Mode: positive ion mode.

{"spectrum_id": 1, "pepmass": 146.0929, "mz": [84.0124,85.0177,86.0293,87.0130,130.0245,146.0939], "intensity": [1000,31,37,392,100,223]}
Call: Best ion formula, uncertain: C5H12N3O2+. Some main peaks are unassigned, so the spectrum may be mixed. Elutes at 18 s.

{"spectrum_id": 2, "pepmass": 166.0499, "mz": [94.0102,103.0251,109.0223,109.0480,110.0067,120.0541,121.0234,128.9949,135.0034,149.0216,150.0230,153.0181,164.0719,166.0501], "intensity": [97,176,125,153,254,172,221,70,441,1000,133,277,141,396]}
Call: Reads as metal adduct ion. Confidence 0.50. Elutes at 29 s.

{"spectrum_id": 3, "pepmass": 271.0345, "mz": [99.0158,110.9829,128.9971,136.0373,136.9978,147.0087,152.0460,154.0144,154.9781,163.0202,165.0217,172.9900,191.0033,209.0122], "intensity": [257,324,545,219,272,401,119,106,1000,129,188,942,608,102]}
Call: Low-mass fragments fit 154.0144 C6H4NO4+. Elutes at 31 s.

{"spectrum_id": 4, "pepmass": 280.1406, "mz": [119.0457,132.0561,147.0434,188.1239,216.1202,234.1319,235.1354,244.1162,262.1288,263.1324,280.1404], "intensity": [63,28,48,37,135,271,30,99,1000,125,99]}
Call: Candidate ion formulas, none certain: C11H22NO7+ (score 0.57, explains 34%). Top candidate: [M+H]+ of C11H21NO7. Assuming C11H22NO7+: main product ions: 262.1288 C11H20NO6+, 147.0434 C9H7O2+. Precursor loses H2O to 262.1288. Elutes at 159 s.

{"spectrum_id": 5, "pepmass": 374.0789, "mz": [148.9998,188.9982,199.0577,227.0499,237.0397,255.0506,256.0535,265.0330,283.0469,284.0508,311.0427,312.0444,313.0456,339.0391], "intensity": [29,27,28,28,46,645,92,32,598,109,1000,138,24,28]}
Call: Candidate ion formulas, none certain: C15H15F3N3O3S+ (score 0.90, explains 90%). Top candidate: [M+H]+ of C15H14F3N3O3S. Elutes at 178 s.

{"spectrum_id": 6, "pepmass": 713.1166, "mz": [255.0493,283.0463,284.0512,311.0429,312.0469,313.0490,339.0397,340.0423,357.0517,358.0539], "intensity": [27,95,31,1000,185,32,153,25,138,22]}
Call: Candidate ion formulas, none certain: C24H29N2O23+ (score 0.10, explains 100%). Elutes at 179 s.

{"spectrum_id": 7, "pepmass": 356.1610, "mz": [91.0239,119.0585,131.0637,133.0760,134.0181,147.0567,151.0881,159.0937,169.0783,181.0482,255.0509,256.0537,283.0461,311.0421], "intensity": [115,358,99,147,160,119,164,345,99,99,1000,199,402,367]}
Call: Low-mass fragments fit 133.0760 C8H9N2+. Elutes at 186 s.

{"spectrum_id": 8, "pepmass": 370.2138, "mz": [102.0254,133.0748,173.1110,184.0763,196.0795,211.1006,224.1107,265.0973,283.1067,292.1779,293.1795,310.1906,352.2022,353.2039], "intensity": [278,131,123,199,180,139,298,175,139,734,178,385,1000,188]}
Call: Best ion formula, uncertain: C21H28N3O3+. Confidence 0.84. Elutes at 195 s.
Peak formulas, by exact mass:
- 352.2022 C21H26N3O2+ loss of H2O
- 310.1906 C19H24N3O+ loss of C2H4O2
- 292.1779 C16H24N2O3+•
- 283.1067 C16H15N2O3+ loss of C5H13N
- 184.0763 C12H10NO+ loss of C9H18N2O2

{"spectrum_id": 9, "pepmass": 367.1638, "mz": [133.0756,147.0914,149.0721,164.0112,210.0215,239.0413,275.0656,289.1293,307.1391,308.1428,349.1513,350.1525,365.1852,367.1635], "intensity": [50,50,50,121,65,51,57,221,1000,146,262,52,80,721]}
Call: Precursor loses H2O to 349.1513. Low-mass fragments fit 147.0914 C9H11N2+, 133.0756 C8H9N2+. Elutes at 197 s.

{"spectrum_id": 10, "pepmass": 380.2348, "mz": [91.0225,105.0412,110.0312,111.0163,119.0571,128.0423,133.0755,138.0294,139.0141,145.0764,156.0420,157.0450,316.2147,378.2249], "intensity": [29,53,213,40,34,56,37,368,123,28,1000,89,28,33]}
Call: Low-mass fragments fit 139.0141 C5H3N2O3+, 138.0294 C5H4N3O2+. Elutes at 204 s.

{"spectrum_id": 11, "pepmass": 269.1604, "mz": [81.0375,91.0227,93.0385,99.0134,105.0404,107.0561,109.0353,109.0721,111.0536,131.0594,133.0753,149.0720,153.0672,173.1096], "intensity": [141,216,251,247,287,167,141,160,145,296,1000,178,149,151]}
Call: Low-mass fragments fit 133.0753 C8H9N2+. Elutes at 207 s.

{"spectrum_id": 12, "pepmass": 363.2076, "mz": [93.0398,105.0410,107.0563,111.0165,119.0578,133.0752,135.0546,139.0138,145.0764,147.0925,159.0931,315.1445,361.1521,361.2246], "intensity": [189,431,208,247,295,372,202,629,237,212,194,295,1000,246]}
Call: Low-mass fragments fit 145.0764 C9H9N2+, 139.0138 C5H3N2O3+, 133.0752 C8H9N2+. Elutes at 214 s.

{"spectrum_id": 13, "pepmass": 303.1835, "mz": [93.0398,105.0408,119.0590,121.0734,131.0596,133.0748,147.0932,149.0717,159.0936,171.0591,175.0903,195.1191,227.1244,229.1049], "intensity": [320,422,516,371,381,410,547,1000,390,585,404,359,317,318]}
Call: Low-mass fragments fit 131.0596 C8H7N2+. Elutes at 224 s.

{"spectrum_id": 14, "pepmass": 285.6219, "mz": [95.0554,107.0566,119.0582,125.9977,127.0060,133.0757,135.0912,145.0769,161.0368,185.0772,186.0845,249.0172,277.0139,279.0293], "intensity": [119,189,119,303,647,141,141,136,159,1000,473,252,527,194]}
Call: No annotation. Elutes at 227 s.

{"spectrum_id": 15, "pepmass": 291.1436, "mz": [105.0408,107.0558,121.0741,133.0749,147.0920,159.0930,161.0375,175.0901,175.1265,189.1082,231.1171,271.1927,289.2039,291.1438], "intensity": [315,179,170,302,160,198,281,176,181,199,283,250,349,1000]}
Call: Low-mass fragments fit 147.0920 C9H11N2+. Elutes at 228 s.

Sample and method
Source: Chroogomphus ochraceus
MS platform: impact HD
Sample: extract: methanol; setting: wild collected, mushroom festival, rural; material: mushroom fruiting body tissue
Data set: Mount Pisgah Mushrooms 2019 Samples
Accession: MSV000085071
